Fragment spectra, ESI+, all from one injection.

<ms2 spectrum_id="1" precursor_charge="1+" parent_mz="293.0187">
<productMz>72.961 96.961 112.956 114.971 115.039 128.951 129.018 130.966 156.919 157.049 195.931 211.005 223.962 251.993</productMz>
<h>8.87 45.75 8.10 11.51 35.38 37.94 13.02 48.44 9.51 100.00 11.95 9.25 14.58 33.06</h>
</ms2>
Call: Losses from the precursor: C6H10O5 to 130.966. By mass alone: 115.039 C5H7O3+. Ranked ion formulas (unconfirmed): C8H15KO7P+, score 0.13. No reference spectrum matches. Retention 3.1 min.

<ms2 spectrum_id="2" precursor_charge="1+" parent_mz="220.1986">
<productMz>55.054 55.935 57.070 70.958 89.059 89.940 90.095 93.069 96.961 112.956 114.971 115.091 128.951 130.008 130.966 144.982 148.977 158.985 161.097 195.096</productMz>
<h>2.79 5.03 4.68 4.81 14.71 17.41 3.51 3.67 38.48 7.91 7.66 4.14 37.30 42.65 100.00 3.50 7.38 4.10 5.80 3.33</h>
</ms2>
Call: Ion formula probably C12H27O3+. What was isolated is the M+1 isotope of that ion. Retention 3.1 min.

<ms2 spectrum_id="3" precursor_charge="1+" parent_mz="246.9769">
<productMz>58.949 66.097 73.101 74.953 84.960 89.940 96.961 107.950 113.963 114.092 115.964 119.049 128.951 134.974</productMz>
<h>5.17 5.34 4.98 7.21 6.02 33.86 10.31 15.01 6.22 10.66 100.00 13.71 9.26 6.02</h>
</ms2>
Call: Likely inorganic or metal-containing ion. Retention 3.3 min.

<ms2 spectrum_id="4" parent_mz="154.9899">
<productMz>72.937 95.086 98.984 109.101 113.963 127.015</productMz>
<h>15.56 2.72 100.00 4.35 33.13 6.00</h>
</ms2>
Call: Likely inorganic or metal-containing ion. Retention 3.4 min.

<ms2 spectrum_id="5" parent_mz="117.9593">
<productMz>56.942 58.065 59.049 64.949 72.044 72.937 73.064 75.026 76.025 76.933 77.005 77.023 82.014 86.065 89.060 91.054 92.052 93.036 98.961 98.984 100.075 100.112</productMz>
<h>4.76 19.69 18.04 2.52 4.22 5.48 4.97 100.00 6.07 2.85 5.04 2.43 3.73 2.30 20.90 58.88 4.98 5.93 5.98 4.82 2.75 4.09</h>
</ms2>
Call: No confident formula. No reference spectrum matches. Retention 3.5 min.

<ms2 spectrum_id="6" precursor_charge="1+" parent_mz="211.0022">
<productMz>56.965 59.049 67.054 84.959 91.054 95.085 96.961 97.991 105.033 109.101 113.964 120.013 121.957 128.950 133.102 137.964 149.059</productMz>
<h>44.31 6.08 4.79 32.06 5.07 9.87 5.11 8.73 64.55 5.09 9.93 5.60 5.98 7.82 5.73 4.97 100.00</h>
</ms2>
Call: By mass alone: 59.049 C3H7O+. No confident formula. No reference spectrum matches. Retention 3.7 min.

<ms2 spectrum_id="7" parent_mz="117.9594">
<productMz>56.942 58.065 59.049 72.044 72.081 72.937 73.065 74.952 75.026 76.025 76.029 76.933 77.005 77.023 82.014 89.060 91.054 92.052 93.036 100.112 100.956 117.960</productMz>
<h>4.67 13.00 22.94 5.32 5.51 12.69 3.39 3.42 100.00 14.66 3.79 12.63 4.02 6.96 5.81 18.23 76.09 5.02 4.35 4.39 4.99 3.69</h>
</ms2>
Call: Losses from the precursor: CH3NO to 72.937. No confident formula. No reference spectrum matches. Retention 3.9 min.

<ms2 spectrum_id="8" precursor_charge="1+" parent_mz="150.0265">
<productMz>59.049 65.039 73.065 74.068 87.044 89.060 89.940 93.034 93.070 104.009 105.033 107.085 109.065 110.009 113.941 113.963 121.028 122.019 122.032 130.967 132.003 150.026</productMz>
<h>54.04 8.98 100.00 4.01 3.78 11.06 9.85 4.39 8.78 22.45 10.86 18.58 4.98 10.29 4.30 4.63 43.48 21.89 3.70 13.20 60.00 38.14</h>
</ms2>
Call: No confident formula. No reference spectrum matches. Retention 3.9 min.

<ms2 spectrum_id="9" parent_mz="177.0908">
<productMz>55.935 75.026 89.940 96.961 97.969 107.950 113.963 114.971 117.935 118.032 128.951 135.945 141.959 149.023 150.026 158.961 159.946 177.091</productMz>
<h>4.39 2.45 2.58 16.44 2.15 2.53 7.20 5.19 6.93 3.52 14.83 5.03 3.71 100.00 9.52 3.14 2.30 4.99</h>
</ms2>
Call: Ion formula C11H13O2+; adduct and structure open. Another ion of the same compound would help confirm this. Some main peaks are unassigned, so the spectrum may be mixed. Retention 4.1 min.

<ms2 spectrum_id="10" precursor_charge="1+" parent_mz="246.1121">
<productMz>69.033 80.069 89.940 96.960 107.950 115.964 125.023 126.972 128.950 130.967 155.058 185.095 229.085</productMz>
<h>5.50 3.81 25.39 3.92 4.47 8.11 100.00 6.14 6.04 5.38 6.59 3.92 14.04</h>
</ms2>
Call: Ion formula probably C14H16NO3+. Another ion of the same compound would help confirm this. Retention 4.5 min.
Assigned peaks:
229.085 C14H13O3+
125.023 C6H5O3+
69.033 C4H5O+

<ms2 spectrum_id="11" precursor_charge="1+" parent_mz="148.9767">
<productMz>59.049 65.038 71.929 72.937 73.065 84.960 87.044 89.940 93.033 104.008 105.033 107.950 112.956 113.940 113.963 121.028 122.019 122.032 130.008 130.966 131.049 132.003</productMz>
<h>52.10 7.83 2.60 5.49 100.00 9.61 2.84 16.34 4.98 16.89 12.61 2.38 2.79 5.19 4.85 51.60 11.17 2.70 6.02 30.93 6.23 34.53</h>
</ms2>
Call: Losses from the precursor: H2O to 130.966. No confident formula. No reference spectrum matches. Retention 4.8 min.

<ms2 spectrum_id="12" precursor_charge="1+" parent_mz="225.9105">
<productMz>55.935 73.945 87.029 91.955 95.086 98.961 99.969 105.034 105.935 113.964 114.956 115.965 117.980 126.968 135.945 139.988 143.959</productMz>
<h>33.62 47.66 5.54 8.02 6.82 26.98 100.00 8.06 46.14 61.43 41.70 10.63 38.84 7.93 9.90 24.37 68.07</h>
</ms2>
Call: Likely inorganic or metal-containing ion. Retention 5.1 min.

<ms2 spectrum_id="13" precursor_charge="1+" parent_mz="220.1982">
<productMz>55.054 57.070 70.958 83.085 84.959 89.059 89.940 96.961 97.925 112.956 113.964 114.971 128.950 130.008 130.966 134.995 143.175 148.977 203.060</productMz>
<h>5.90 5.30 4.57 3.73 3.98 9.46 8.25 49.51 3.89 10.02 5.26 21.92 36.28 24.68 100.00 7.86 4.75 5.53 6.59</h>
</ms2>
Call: No confident formula. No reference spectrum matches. Retention 6.0 min.

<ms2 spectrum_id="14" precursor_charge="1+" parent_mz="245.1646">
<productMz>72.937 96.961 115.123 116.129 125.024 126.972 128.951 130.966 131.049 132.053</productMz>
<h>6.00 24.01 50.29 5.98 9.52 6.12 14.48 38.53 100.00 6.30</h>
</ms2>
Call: No confident formula. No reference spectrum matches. Retention 6.1 min.

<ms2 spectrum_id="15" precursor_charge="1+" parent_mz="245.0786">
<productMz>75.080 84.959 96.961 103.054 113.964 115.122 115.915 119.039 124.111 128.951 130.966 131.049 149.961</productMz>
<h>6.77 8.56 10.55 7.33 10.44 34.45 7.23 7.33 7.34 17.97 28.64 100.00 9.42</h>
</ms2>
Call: Ion formula probably C14H13O4+. Some main peaks are unassigned, so the spectrum may be mixed. Retention 6.1 min.

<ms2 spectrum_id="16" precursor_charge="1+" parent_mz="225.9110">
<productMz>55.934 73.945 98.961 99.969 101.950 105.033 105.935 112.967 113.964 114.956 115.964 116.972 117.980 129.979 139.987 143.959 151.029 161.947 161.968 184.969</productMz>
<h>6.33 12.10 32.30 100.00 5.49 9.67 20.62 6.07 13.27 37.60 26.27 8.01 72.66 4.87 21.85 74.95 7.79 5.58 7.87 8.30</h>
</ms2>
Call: Likely inorganic or metal-containing ion. Retention 6.3 min.

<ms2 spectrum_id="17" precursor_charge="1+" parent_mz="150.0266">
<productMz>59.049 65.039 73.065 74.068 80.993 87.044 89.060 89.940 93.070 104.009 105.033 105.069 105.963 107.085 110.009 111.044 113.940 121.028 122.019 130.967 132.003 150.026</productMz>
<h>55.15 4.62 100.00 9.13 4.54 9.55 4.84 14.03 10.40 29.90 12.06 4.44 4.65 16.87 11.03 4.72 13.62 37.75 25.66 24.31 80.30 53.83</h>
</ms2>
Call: By mass alone: 87.044 C4H7O2+. No confident formula. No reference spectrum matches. Retention 6.5 min.

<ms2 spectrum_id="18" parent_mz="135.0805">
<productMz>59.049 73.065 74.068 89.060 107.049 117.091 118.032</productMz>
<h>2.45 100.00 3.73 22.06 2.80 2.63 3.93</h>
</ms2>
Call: Ion formula C9H11O+; adduct and structure open. Retention 6.8 min.

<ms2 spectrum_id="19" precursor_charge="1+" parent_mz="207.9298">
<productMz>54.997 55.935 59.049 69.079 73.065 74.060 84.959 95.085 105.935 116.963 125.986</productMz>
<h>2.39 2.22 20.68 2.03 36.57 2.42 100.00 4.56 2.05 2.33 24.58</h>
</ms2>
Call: No confident formula. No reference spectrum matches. Retention 6.9 min.

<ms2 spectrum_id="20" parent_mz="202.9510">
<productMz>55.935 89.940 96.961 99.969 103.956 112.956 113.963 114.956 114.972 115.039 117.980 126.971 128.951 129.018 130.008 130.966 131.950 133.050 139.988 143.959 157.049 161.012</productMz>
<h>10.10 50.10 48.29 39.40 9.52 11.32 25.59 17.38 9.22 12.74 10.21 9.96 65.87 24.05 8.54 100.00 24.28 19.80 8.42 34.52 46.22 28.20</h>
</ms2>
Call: Likely inorganic or metal-containing ion. Retention 7.0 min.

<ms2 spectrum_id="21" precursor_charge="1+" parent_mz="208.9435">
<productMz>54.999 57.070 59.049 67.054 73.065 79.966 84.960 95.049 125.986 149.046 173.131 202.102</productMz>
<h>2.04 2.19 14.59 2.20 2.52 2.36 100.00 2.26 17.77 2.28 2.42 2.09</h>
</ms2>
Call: Likely inorganic or metal-containing ion. Retention 7.1 min.

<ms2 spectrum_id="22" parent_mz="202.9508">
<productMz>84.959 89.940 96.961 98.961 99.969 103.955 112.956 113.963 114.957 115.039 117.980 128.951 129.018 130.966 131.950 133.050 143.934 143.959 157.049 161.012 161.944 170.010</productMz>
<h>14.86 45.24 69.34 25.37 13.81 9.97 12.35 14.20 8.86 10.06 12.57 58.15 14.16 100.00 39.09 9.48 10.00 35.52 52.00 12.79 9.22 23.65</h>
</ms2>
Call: Likely inorganic or metal-containing ion. Retention 7.5 min.

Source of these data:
Listed for the study as a whole: Aspergillaceae sp., Meruliaceae sp.
MS platform: Q Exactive Plus
Extract: ethanol swab extract
Method: reverse phase LC-MS/MS, Q Exactive Plus
Material: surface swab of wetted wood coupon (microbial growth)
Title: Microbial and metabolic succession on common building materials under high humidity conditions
Keywords: metabolomics, built environment, wood
